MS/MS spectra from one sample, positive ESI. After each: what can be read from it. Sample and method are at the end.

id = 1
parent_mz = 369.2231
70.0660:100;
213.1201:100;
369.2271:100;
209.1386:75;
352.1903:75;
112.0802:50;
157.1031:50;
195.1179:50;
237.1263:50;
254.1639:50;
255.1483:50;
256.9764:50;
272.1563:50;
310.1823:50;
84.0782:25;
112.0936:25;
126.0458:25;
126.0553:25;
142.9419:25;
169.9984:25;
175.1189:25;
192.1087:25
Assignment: Ion formula probably C16H29N6O4+. A better scan would help confirm this. Estimated probability 0.70. tR 7.7 min.
Assigned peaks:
m/z 70.0660 C4H8N+
m/z 126.0553 C6H8NO2+
m/z 175.1189 C6H15N4O2+
m/z 192.1087 C5H14N5O3+
m/z 209.1386 C10H17N4O+
m/z 369.2271 C16H29N6O4+ precursor
Candidates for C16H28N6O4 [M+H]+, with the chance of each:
H-arg-pro-pro-oh sulfate salt, NC(N)=NCCCC(N)C(=O)N1CCCC1C(=O)N1CCCC1C(=O)O: 31%
other: 69%

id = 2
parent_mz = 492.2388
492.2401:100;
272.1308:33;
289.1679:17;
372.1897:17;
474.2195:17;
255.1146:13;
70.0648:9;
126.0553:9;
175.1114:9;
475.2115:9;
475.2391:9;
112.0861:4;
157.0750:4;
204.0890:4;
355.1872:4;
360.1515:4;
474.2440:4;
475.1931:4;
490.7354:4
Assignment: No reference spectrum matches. No formula scored well. Losses from the precursor: NH3 to 475.2115. By mass alone: 70.0648 C4H8N+. Commonly read as 70.0648 (proline immonium), though other structures fit. tR 7.7 min.

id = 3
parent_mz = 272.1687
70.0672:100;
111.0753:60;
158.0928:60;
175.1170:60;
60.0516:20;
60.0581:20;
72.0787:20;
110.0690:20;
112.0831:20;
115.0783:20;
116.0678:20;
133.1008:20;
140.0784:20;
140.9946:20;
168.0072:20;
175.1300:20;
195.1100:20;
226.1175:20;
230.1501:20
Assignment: Composition C11H22N5O3+; not identified further. A better scan would help confirm this. tR 7.7 min.

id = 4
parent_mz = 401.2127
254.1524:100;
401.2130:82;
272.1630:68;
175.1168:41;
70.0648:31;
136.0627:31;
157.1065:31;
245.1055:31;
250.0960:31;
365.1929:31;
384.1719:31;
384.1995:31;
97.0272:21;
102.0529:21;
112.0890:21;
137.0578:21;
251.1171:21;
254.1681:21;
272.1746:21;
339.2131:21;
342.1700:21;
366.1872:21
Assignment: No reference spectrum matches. No formula scored well. Losses from the precursor: 2 H2O to 365.1929. By mass alone: 70.0648 C4H8N+. Commonly read as 70.0648 (proline immonium), though other structures fit. tR 7.7 min.

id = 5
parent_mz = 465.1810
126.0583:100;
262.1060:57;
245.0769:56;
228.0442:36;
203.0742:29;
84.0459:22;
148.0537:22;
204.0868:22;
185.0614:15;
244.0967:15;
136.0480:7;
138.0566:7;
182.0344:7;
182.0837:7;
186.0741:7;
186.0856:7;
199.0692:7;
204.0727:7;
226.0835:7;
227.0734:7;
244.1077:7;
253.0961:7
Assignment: Ion formula probably C17H29N4O11+. Estimated probability 0.73. tR 7.7 min.
Assigned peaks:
m/z 186.0856 C7H12N3O3+
m/z 204.0868 C8H14NO5+
m/z 244.0967 C14H14NO3+
m/z 244.1077 C13H14N3O2+
m/z 245.0769 C9H13N2O6+
m/z 253.0961 C15H13N2O2+
m/z 262.1060 C14H16NO4+
Candidates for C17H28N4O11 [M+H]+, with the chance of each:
CC(=O)NC1C(OCCn2c(=O)n(CCO)c(=O)n(CCO)c2=O)OC(CO)C(O)C1O: 12%
CC(=O)NC1C(NC(=O)CC(NC(=O)C(N)CCC(=O)O)C(=O)O)OC(CO)C(O)C1O (in silico): 5%
CC(=O)NC1C(NC(=O)CC(NC(=O)CCC(N)C(=O)O)C(=O)O)OC(CO)C(O)C1O (in silico): 3%
other: 80%

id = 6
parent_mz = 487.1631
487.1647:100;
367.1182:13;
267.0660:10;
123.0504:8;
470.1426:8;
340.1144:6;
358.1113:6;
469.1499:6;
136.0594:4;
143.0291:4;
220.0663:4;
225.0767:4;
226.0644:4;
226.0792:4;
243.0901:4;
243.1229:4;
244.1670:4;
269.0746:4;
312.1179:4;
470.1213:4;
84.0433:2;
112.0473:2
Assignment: Ion formula probably C17H28N4NaO11+. This ion alone may not settle the call. Estimated probability 0.72. tR 7.7 min.
Assigned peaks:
m/z 136.0594 C4H10NO4+
m/z 226.0792 C7H13N3NaO4+
m/z 367.1182 C12H24NaO11+
m/z 469.1499 C17H26N4NaO10+
m/z 487.1647 C17H28N4NaO11+ precursor

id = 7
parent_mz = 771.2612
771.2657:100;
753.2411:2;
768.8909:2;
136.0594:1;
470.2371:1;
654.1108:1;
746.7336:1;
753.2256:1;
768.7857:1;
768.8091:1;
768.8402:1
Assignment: Ion formula probably C28H48N2NaO21+. This ion alone may not settle the call. tR 7.7 min.

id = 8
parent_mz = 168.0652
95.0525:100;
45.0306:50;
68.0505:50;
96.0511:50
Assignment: Ion formula probably C8H10NO3+. Some main peaks are unassigned, so the spectrum may be mixed. tR 7.7 min.

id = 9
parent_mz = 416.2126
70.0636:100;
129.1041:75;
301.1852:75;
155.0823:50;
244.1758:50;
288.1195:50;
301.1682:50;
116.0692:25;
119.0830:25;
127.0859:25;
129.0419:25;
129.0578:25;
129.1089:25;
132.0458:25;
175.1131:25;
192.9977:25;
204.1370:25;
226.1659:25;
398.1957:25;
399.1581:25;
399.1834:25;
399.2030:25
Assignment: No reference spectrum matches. No formula scored well. By mass alone: 116.0692 C5H10NO2+, 70.0636 C4H8N+. Commonly read as 70.0636 (proline immonium), though other structures fit. The spectrum may be mixed. tR 7.7 min.

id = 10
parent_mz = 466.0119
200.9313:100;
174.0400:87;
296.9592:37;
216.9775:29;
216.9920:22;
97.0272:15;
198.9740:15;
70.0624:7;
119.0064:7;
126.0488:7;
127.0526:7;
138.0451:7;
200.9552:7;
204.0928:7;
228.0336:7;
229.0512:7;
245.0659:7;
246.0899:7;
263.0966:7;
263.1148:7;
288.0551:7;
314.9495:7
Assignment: Ion formula probably C10H15N5NaO11P2+. A better scan would help confirm this. Estimated probability 0.83. tR 7.7 min.
Assigned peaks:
m/z 198.9740 C2H4N2O7P+
m/z 263.0966 C8H15N4O6+

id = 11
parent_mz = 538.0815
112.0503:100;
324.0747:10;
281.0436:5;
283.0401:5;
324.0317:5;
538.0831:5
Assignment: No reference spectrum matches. Tentative formulas, best first: C14H26N3O15P2+ 0.20. tR 7.7 min.

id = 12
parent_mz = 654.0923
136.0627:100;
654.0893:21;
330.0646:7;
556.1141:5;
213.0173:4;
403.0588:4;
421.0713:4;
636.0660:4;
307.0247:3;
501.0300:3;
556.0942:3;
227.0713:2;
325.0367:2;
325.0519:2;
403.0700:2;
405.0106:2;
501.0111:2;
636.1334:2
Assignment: Likely formula C19H25N7O15P2 ([M+H]+, ion C19H26N7O15P2+). Estimated probability 0.74. tR 7.7 min.
Assigned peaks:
m/z 556.1141 C19H23N7O11P+
m/z 654.0893 C19H26N7O15P2+ precursor
Candidates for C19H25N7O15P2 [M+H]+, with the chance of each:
Nc1ncnc2c1ncn2C1OC(COP(=O)(O)O)C(OP(=O)(O)OCC2OC(n3ccc(=O)[nH]c3=O)C(O)C2O)C1O: 8%
Nc1ncnc2c1ncn2C1OC(CO)C(OP(=O)(O)OCC2OC(n3ccc(=O)[nH]c3=O)C(O)C2OP(=O)(O)O)C1O: 8%
other: 84%

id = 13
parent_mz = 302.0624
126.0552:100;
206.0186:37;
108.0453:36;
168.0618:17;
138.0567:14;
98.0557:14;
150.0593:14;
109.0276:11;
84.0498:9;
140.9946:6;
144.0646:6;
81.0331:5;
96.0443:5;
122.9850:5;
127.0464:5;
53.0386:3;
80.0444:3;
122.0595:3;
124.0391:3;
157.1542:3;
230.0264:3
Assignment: [M+H]+ of C8H16NO9P; best candidate, uncertain: N-Acetyl-D-Glucosamine 6-Phosphate, CC(=O)NC1C(O)OC(COP(=O)(O)O)C(O)C1O. Class: Organooxygen compounds. Estimated probability 0.70. tR 7.7 min.
Assigned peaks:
m/z 81.0331 C5H5O+
m/z 96.0443 C5H6NO+
m/z 108.0453 C6H6NO+
m/z 109.0276 C6H5O2+
m/z 122.9850 C2H4O4P+
m/z 126.0552 C6H8NO2+
m/z 140.9946 C2H6O5P+
m/z 144.0646 C6H10NO3+
Candidates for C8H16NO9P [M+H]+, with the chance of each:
N-Acetyl-D-Glucosamine 6-Phosphate, CC(=O)NC1C(O)OC(COP(=O)(O)O)C(O)C1O: 70%
CC(=O)NC(C=O)C(O)C(O)C(O)COP(=O)(O)O: 3%
other: 27%

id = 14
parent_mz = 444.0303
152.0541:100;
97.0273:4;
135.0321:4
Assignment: Likely Guanosine diphosphate, Nc1nc(=O)c2ncn(C3OC(COP(=O)(O)OP(=O)(O)O)C(O)C3O)c2[nH]1 (C10H15N5O11P2, [M+H]+). Class: Purine nucleotides. Estimated probability 0.74. tR 7.7 min.
Assigned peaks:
m/z 97.0273 C5H5O2+
Candidates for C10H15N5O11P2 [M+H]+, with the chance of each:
Guanosine diphosphate, Nc1nc(=O)c2ncn(C3OC(COP(=O)(O)OP(=O)(O)O)C(O)C3O)c2[nH]1: 74%
other: 26%

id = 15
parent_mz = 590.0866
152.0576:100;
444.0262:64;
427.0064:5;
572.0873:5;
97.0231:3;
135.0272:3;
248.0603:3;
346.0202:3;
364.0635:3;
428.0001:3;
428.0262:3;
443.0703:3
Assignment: [M+H]+ of C16H25N5O15P2; a weak lead is GDP-L-fucose, CC1OC(OP(=O)(O)OP(=O)(O)OCC2OC(n3cnc4c(=O)[nH]c(N)nc43)C(O)C2O)C(O)C(O)C1O or something close to it. Estimated probability 0.61. tR 7.7 min.
Candidates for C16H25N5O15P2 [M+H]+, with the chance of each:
GDP-L-fucose, CC1OC(OP(=O)(O)OP(=O)(O)OCC2OC(n3cnc4c(=O)[nH]c(N)nc43)C(O)C2O)C(O)C(O)C1O: 61%
CC(OP(=O)(OCC1OC(n2cnc3c(=O)[nH]c(N)nc32)C(O)C1O)OP(=O)(O)O)C(O)C(O)C(O)C=O: 6%
other: 33%

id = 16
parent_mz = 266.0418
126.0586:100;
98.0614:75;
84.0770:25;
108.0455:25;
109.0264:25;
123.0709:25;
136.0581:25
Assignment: Ion formula probably C8H13NO7P+. A better scan would help confirm this. Estimated probability 0.73. tR 7.7 min.
Assigned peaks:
m/z 98.0614 C5H8NO+
m/z 108.0455 C6H6NO+

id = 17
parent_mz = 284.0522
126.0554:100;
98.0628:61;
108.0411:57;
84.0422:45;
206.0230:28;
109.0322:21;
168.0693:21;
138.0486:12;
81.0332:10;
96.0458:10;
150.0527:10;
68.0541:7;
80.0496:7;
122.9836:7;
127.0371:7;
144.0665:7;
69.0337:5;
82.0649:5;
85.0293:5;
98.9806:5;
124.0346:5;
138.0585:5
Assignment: Likely N-Acetyl-D-Glucosamine 6-Phosphate, CC(=O)NC1C(O)OC(COP(=O)(O)O)C(O)C1O (C8H16NO9P, [M+H-H2O]+). Estimated probability 0.74. tR 7.7 min.
Assigned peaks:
m/z 69.0337 C4H5O+
m/z 80.0496 C5H6N+
m/z 81.0332 C5H5O+
m/z 82.0649 C5H8N+
m/z 85.0293 C4H5O2+
m/z 96.0458 C5H6NO+
m/z 122.9836 C2H4O4P+
m/z 126.0554 C6H8NO2+
m/z 144.0665 C6H10NO3+
m/z 206.0230 C6H9NO5P+
Candidates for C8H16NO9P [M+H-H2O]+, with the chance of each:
N-Acetyl-D-Glucosamine 6-Phosphate, CC(=O)NC1C(O)OC(COP(=O)(O)O)C(O)C1O: 74%
other: 26%

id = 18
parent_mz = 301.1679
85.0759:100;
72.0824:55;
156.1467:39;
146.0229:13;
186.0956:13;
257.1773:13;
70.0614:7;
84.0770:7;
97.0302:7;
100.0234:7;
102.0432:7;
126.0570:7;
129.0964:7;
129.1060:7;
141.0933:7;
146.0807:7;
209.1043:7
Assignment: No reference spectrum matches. No formula scored well. Losses from the precursor: CO2 to 257.1773. By mass alone: 85.0759 C4H9N2+. tR 7.7 min.

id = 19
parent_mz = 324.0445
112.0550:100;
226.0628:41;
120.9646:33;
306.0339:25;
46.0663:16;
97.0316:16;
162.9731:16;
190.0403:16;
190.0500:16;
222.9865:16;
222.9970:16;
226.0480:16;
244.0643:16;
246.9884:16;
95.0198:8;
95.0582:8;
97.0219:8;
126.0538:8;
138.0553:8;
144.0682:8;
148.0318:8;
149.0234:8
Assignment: Ion formula probably C8H16NNaO9P+. A better scan would help confirm this. Some main peaks are unassigned, so the spectrum may be mixed. tR 7.7 min.

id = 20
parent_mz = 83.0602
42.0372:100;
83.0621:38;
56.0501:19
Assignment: Composition C4H7N2+; not identified further. A better scan would help confirm this. Some main peaks are unassigned, so the spectrum may be mixed. tR 7.8 min.

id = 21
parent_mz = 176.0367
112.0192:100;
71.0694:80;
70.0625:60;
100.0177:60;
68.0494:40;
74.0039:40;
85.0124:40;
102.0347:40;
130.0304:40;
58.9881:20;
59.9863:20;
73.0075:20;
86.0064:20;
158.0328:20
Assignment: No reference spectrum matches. No formula scored well. Losses from the precursor: CH2O2 to 130.0304. By mass alone: 102.0347 C7H4N+, 68.0494 C4H6N+. tR 7.8 min.

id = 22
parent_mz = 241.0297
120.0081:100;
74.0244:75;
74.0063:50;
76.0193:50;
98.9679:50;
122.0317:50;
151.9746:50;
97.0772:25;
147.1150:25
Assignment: [M+H]+ of C6H12N2O4S2; best candidate, uncertain: Cystine, NC(CSSCC(N)C(=O)O)C(=O)O. Class: Carboxylic acids and derivatives. Estimated probability 0.64. tR 7.8 min.
Assigned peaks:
m/z 74.0063 C2H4NS+
m/z 74.0244 C2H4NO2+
m/z 97.0772 C5H9N2+
Candidates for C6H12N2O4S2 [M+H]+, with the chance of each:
Cystine, NC(CSSCC(N)C(=O)O)C(=O)O: 64%
other: 36%

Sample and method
Organism: Homo sapiens
Instrument: ABI Sciex 6600 TripleTOF
This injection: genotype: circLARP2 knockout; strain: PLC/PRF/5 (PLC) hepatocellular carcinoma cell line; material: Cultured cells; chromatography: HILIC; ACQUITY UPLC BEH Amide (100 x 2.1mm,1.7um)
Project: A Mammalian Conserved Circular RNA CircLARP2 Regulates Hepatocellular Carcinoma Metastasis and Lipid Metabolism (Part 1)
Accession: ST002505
